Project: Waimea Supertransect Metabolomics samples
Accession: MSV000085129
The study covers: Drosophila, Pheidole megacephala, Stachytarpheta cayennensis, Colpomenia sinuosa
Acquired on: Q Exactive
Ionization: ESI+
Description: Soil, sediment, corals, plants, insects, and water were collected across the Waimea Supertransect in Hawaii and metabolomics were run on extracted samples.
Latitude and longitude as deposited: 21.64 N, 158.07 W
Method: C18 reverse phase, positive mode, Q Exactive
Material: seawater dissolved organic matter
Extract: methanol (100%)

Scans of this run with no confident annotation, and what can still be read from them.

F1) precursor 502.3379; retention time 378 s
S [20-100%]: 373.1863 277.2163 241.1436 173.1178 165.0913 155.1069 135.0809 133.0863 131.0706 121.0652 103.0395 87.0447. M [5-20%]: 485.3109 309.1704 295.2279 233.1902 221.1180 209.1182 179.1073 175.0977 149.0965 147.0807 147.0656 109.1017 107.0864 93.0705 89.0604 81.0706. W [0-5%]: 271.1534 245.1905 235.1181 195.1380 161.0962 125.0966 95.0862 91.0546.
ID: Tentatively CC(C)(C)CC(C)(C)c1ccc(OCCOCCOCCOCCOCCOCC(=O)O)cc1 (C26H44O8, [M+NH4]+).
Fragment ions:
373.1863 C18H29O8+
295.2279 C18H31O3+
277.2163 C18H29O2+
245.1905 C17H25O+
241.1436 C13H21O4+
235.1181 C10H19O6+
233.1902 C16H25O+
221.1180 C13H17O3+
209.1182 C12H17O3+
195.1380 C12H19O2+
179.1073 C11H15O2+
175.0977 C8H15O4+
173.1178 C9H17O3+
165.0913 C10H13O2+
155.1069 C9H15O2+
149.0965 C10H13O+
147.0807 C10H11O+
147.0656 C6H11O4+
135.0809 C9H11O+
133.0863 C6H13O3+
131.0706 C6H11O3+
125.0966 C8H13O+
121.0652 C8H9O+
109.1017 C8H13+
107.0864 C8H11+
103.0395 C4H7O3+
95.0862 C7H11+
93.0705 C7H9+
91.0546 C7H7+
89.0604 C4H9O2+
87.0447 C4H7O2+
81.0706 C6H9+
Possible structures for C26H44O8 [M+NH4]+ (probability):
58% CC(C)(C)CC(C)(C)c1ccc(OCCOCCOCCOCCOCCOCC(=O)O)cc1
12% CCCCCCCCc1ccc(OCCOCCOCCOCCOCCOCC(=O)O)cc1
3% CCCCCC(C)(C)c1ccc(OCCOCCOCCOCCOCCOCC(=O)O)cc1
27% something else

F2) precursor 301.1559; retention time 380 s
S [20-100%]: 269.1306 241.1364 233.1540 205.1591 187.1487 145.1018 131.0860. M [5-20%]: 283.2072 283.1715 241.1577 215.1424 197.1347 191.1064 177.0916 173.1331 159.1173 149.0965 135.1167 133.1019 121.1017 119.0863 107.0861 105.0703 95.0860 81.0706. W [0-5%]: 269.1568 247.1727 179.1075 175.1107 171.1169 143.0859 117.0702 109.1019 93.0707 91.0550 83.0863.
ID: Tentative composition C20H22NaO+. This ion alone may not settle the call.

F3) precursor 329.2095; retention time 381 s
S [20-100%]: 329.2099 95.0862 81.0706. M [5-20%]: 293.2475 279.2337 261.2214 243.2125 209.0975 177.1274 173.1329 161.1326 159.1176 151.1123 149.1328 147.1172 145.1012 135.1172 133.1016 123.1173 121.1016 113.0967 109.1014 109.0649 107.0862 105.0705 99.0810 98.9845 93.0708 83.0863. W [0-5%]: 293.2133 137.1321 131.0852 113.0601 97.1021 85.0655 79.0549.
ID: By mass alone: 173.1329 C13H17+, 161.1326 C12H17+, 159.1176 C12H15+, 151.1123 C10H15O+, 149.1328 C11H17+, 147.1172 C11H15+, 145.1012 C11H13+, 135.1172 C10H15+, 133.1016 C10H13+, 123.1173 C9H15+, 121.1016 C9H13+, 113.0967 C7H13O+, 113.0601 C6H9O2+, 109.1014 C8H13+, 109.0649 C7H9O+, 107.0862 C8H11+, 105.0705 C8H9+, 99.0810 C6H11O+, 97.1021 C7H13+, 95.0862 C7H11+, 93.0708 C7H9+, 85.0655 C5H9O+, 83.0863 C6H11+, 81.0706 C6H9+, 79.0549 C6H7+. Candidate ion formulas, none certain: C19H30NaO3+, score 0.10.

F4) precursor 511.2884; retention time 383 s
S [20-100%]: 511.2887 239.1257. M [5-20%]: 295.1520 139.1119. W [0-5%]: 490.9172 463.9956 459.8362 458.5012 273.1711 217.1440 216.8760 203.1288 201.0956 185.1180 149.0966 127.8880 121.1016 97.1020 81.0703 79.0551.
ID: Tentative composition C25H44NaO9+.
Fragment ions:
511.2887 C25H44NaO9+ (precursor)
295.1520 C14H24NaO5+
273.1711 C14H25O5+
239.1257 C11H20NaO4+
217.1440 C11H21O4+
203.1288 C10H19O4+
185.1180 C10H17O3+
149.0966 C10H13O+
139.1119 C9H15O+
121.1016 C9H13+
97.1020 C7H13+
81.0703 C6H9+

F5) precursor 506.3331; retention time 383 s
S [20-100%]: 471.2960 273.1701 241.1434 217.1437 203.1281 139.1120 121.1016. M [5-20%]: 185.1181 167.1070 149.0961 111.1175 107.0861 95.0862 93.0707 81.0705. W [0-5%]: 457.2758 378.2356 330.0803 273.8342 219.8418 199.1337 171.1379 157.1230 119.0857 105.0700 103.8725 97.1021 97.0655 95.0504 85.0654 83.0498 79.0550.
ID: Tentative composition C25H48NO9+.
Fragment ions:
471.2960 C25H43O8+ loss of H2O + NH3
273.1701 C14H25O5+
217.1437 C11H21O4+
203.1281 C10H19O4+
199.1337 C11H19O3+
185.1181 C10H17O3+
167.1070 C10H15O2+
149.0961 C10H13O+
139.1120 C9H15O+
121.1016 C9H13+
111.1175 C8H15+
107.0861 C8H11+
97.1021 C7H13+
97.0655 C6H9O+
95.0862 C7H11+
93.0707 C7H9+
81.0705 C6H9+

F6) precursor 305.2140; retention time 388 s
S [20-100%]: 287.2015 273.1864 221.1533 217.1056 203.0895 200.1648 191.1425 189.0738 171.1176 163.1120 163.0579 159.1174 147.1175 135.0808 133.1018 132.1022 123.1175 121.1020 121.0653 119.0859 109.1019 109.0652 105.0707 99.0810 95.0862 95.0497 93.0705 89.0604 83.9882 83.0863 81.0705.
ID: By mass alone: 105.0707 C8H9+, 99.0810 C6H11O+, 95.0862 C7H11+, 95.0497 C6H7O+, 93.0705 C7H9+, 89.0604 C4H9O2+, 83.0863 C6H11+, 81.0705 C6H9+. Often a marker: 89.0604 (polyethylene glycol unit); isomers are possible.

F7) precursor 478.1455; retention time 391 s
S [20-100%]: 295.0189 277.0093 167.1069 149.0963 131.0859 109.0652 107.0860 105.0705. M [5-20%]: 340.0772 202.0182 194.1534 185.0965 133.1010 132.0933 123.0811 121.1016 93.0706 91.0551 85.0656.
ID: By mass alone: 131.0859 C10H11+, 123.0811 C8H11O+, 121.1016 C9H13+, 109.0652 C7H9O+, 107.0860 C8H11+, 105.0705 C8H9+, 93.0706 C7H9+, 91.0551 C7H7+, 85.0656 C5H9O+.

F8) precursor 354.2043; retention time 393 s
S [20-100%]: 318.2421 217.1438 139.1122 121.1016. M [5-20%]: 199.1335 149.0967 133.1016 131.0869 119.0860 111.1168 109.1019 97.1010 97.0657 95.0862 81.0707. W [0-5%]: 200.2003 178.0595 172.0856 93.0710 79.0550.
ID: By mass alone: 149.0967 C10H13O+, 139.1122 C9H15O+, 133.1016 C10H13+, 121.1016 C9H13+, 119.0860 C9H11+, 111.1168 C8H15+, 109.1019 C8H13+, 97.1010 C7H13+, 97.0657 C6H9O+, 95.0862 C7H11+, 81.0707 C6H9+.
